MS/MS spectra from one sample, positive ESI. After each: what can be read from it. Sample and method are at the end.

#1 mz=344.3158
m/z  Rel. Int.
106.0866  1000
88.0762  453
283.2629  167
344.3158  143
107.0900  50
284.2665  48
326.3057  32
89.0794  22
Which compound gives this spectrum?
[M+H]+ of C20H41NO3; probably N,N-bis(2-hydroxyethyl)hexadecanamide, CCCCCCCCCCCCCCCC(=O)N(CCO)CCO or a near isomer. Class: Fatty Acyls. (p = 0.78). It comes off at 333 s.
Candidates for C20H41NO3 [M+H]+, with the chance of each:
N,N-bis(2-hydroxyethyl)hexadecanamide, CCCCCCCCCCCCCCCC(=O)N(CCO)CCO: 0.78
other: 0.22
Peak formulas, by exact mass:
88.0762 C4H10NO+
106.0866 C4H12NO2+
283.2629 C18H35O2+ (loss of C2H7NO)
344.3158 precursor

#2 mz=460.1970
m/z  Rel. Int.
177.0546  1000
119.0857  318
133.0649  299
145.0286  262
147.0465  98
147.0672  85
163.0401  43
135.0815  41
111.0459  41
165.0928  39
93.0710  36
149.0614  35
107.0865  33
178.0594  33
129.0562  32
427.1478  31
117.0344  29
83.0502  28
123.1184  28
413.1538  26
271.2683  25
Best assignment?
Best ion formula, uncertain: C24H30NO8+. (p = 0.78). It comes off at 235 s.
Peak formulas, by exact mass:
119.0857 C9H11+
133.0649 C9H9O+
135.0815 C9H11O+
145.0286 C9H5O2+
163.0401 C9H7O3+
177.0546 C10H9O3+

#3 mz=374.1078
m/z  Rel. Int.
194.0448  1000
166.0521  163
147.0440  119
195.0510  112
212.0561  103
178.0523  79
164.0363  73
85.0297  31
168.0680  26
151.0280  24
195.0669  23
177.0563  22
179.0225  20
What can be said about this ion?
[M+H]+ of C15H19NO10; probably DIMBOA + O-Hex, COc1ccc2c(c1)OC(OC1OC(CO)C(O)C(O)C1O)C(=O)N2O or a near isomer. (p = 0.70). It comes off at 74 s.
Candidates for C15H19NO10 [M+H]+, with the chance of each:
DIMBOA + O-Hex, COc1ccc2c(c1)OC(OC1OC(CO)C(O)C(O)C1O)C(=O)N2O: 0.70
COc1ccc2c(c1)OC(O)C(=O)N2OC1OC(CO)C(O)C(O)C1O: 0.06
COc1ccc2c(c1)ON(O)C(=O)C2OC1OC(CO)C(O)C(O)C1O: 0.04
other: 0.20
Peak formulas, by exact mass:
147.0440 C9H7O2+
194.0448 C9H8NO4+
212.0561 C9H10NO5+

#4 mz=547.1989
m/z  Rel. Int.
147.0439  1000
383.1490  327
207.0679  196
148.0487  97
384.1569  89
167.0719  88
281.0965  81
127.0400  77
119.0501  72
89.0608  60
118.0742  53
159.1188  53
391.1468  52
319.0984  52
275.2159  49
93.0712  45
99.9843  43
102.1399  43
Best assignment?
Best ion formula, uncertain: C31H31O9+. (p = 0.77). It comes off at 213 s.
Peak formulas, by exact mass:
119.0501 C8H7O+
127.0400 C6H7O3+
147.0439 C9H7O2+
281.0965 C21H13O+
319.0984 C20H15O4+
383.1490 C22H23O6+

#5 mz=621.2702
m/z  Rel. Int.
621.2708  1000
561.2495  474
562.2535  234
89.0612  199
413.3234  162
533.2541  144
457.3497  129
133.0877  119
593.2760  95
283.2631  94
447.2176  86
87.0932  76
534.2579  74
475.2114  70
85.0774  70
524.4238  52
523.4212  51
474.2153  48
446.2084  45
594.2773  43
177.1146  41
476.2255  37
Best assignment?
Mass differences fit CO to 593.2760, C2H4O2 to 561.2495, C6H10O4 to 475.2114. It comes off at 349 s.

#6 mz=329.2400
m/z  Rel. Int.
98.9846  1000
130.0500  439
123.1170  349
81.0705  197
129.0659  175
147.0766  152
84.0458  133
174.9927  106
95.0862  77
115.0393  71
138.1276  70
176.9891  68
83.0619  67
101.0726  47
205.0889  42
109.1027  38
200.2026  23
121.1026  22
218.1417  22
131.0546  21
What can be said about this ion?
Fragments with one fitting formula: 129.0659 C5H9N2O2+, 123.1170 C9H15+, 115.0393 C5H7O3+, 95.0862 C7H11+, 81.0705 C6H9+. It comes off at 279 s.

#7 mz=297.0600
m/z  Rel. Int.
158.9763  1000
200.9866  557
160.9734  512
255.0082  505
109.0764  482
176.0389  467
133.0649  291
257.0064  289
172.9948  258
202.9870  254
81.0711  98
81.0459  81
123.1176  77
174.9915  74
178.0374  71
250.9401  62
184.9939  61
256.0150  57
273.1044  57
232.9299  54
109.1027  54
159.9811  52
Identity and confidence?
Unknown. It comes off at 218 s.

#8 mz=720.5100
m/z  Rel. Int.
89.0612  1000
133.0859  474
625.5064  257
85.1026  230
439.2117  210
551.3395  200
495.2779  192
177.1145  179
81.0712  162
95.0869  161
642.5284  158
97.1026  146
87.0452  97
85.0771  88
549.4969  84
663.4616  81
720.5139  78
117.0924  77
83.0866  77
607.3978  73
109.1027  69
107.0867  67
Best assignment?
Best ion formula, uncertain: C34H74NO14+. It comes off at 364 s.

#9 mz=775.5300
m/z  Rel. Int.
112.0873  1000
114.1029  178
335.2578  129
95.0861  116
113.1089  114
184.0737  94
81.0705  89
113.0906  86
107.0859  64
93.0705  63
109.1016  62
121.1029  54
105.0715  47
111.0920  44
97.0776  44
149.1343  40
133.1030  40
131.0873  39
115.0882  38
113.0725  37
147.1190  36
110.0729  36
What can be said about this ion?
Fragments with one fitting formula: 114.1029 C5H12N3+, 112.0873 C5H10N3+, 109.1016 C8H13+, 107.0859 C8H11+, 95.0861 C7H11+, 93.0705 C7H9+, 81.0705 C6H9+. It comes off at 361 s.

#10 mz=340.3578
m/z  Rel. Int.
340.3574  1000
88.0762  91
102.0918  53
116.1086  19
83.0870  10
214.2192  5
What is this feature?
[M+H]+ of C22H45NO; a weak lead is Docosanamide, CCCCCCCCCCCCCCCCCCCCCC(N)=O or something close to it. Class: Fatty Acyls. (p = 0.69). It comes off at 399 s.
Candidates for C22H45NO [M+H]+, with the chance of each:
Docosanamide, CCCCCCCCCCCCCCCCCCCCCC(N)=O: 0.69
amylamine-C17:0, CCCCCCCCCCCCCCCCC(=O)NCCCCC: 0.03
other: 0.28
Peak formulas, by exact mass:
88.0762 C4H10NO+
102.0918 C5H12NO+
340.3574 precursor

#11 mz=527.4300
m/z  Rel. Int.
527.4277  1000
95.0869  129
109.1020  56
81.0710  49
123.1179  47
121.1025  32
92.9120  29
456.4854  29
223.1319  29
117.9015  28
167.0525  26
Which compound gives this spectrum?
Best ion formula, uncertain: C29H60NaO6+. Another ion of the same compound would help confirm this. It comes off at 391 s.

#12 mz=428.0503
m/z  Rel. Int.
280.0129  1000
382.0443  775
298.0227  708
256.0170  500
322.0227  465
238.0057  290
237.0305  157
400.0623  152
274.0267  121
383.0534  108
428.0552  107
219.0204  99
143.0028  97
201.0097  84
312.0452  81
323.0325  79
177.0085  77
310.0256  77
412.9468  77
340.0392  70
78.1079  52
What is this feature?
Reads as metal adduct ion. (p = 0.63). It comes off at 52 s.

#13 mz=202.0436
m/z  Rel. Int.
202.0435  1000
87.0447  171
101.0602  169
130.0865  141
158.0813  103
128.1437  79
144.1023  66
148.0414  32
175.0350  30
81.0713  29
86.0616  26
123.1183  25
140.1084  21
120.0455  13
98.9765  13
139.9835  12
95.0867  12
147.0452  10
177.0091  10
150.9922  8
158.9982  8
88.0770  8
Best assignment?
No confident match or formula. It comes off at 99 s.

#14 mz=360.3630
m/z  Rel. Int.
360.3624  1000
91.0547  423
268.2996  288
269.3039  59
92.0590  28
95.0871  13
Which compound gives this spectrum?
[M]+ of C25H46N; a weak lead is Cetalkonium, CCCCCCCCCCCCCCCC[N+](C)(C)Cc1ccccc1 or something close to it. The call may need more than this one scan. (p = 0.62). It comes off at 383 s.
Candidates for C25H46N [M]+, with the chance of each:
Cetalkonium, CCCCCCCCCCCCCCCC[N+](C)(C)Cc1ccccc1: 0.62
other: 0.38
Peak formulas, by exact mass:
91.0547 C7H7+
268.2996 C18H38N+ (loss of C7H8)
360.3624 precursor

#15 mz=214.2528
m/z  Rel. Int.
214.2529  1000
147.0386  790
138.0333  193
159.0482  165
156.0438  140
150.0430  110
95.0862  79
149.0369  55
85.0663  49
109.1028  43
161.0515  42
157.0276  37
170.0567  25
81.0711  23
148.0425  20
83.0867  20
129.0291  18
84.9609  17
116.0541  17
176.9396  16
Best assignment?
Best ion formula, uncertain: C14H32N+. The call may need more than this one scan. Some main peaks are unassigned, so the spectrum may be mixed. It comes off at 287 s.

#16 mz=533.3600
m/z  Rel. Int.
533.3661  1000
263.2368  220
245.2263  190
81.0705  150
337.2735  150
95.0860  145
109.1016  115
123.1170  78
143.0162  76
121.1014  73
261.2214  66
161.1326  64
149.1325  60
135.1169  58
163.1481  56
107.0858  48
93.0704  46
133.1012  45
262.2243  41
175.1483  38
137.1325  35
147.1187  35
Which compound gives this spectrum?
Fragments with one fitting formula: 163.1481 C12H19+, 161.1326 C12H17+, 149.1325 C11H17+, 137.1325 C10H17+, 135.1169 C10H15+, 133.1012 C10H13+, 123.1170 C9H15+, 121.1014 C9H13+, 109.1016 C8H13+, 107.0858 C8H11+, 95.0860 C7H11+, 93.0704 C7H9+, 81.0705 C6H9+. Candidate ion formulas, none certain: C30H49N2O6+ (score 0.18, explains 92%). It comes off at 315 s.

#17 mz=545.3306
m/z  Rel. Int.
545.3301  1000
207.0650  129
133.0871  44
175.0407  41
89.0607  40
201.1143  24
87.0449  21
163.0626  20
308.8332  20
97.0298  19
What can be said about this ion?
Fragments with one fitting formula: 89.0607 C4H9O2+, 87.0449 C4H7O2+. Commonly read as 89.0607 (polyethylene glycol unit), though other structures fit. It comes off at 191 s.

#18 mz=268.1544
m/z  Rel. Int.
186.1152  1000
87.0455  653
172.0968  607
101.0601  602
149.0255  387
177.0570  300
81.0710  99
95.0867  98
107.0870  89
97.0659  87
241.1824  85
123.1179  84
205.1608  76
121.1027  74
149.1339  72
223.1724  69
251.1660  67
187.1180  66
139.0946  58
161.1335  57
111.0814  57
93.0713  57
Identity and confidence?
Best ion formula, uncertain: C14H22NO4+. It comes off at 265 s.

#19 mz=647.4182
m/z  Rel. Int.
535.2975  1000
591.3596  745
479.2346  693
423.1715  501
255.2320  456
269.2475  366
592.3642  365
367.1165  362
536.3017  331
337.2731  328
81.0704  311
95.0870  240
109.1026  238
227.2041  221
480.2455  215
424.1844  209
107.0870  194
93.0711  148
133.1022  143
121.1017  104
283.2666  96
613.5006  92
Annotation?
Fragments with one fitting formula: 133.1022 C10H13+, 121.1017 C9H13+, 81.0704 C6H9+. It comes off at 388 s.

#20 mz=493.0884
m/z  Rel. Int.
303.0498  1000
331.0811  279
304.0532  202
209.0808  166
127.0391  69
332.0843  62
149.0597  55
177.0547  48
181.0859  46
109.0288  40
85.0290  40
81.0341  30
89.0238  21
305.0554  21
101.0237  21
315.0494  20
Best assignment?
Candidate ion formulas, none certain: C27H18NaO8+ (score 0.15, explains 97%). It comes off at 162 s.

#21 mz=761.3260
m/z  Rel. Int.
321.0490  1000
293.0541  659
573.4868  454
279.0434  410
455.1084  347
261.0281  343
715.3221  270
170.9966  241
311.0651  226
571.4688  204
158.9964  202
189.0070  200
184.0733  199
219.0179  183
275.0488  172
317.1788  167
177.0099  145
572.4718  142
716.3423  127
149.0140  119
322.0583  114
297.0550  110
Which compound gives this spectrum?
Mass differences fit CH2O2 to 715.3221. It comes off at 290 s.

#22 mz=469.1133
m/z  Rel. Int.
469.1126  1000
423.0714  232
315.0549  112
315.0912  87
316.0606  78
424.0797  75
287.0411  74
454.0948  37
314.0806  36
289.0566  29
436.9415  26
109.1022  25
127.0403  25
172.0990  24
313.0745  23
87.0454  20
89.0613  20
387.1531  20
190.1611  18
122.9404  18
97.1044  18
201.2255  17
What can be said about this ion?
Mass differences fit C2H6O to 423.0714. Fragments with one fitting formula: 109.1022 C8H13+. It comes off at 194 s.

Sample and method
Organism or sample type: Zea mays
Acquired on: Q-Exactive
Health: infected
Method: Q-Exactive LC-MS/MS
Project: 3D-Maize I
Keywords: Maize, Metabolomics, LC-MS/MS
